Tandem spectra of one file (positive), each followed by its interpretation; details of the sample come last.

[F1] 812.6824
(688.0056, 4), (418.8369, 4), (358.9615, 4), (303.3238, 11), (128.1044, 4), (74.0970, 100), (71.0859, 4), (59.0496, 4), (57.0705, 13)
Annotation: Low-mass fragments fit 74.0970 C4H12N+, 57.0705 C4H9+. RT 6.3 min.

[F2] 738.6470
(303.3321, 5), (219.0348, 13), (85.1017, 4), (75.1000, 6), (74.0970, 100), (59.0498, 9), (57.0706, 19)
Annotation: Low-mass fragments fit 74.0970 C4H12N+, 59.0498 C3H7O+. RT 6.6 min.

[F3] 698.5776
(303.3203, 5), (133.0858, 6), (117.0913, 16) "C6H13O2+", (113.1331, 7) "C8H17+", (99.1173, 7) "C7H15+", (89.0601, 13), (85.1017, 64) "C6H13+", (74.0970, 14), (71.0862, 100) "C5H11+", (69.0704, 5) "C5H9+", (59.0498, 53) "C3H7O+", (57.0706, 93) "C4H9+", (57.0343, 6) "C3H5O+"
Annotation: Tentatively CCCCCCCCCCCCCOCC(C)OCC(C)OCC(C)OCC(C)OCC(C)OCC(C)OCCOCCOCCO or a related isomer (C37H76O10, [M+NH4]+). Class: Organooxygen compounds. Confidence 0.51. RT 6.1 min.

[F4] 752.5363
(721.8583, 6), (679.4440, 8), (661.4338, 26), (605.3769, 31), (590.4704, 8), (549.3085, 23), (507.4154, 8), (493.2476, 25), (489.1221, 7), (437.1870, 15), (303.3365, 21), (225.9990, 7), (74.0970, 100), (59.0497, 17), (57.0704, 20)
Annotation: Low-mass fragments fit 74.0970 C4H12N+, 59.0497 C3H7O+, 57.0704 C4H9+. RT 6.3 min.

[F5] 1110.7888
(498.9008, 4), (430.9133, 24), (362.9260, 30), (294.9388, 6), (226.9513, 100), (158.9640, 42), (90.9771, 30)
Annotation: Probably not a sample metabolite as such: salt cluster ion, C16H12O28F6Na15+. Confidence 0.89. RT 7.6 min.

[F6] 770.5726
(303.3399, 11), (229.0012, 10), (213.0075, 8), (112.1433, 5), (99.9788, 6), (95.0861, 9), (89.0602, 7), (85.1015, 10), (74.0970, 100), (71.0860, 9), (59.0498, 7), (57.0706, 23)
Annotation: Low-mass fragments fit 95.0861 C7H11+, 89.0602 C4H9O2+, 85.1015 C6H13+, 74.0970 C4H12N+, 71.0860 C5H11+. RT 6.4 min.

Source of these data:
Species: Staphylococcus
MS platform: Q Exactive HF
Preparation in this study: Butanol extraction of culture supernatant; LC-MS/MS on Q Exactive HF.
Medium: BM
Data set: Staphylococcus epidermidis antimicrobial peptides and heterologous BGC knockout
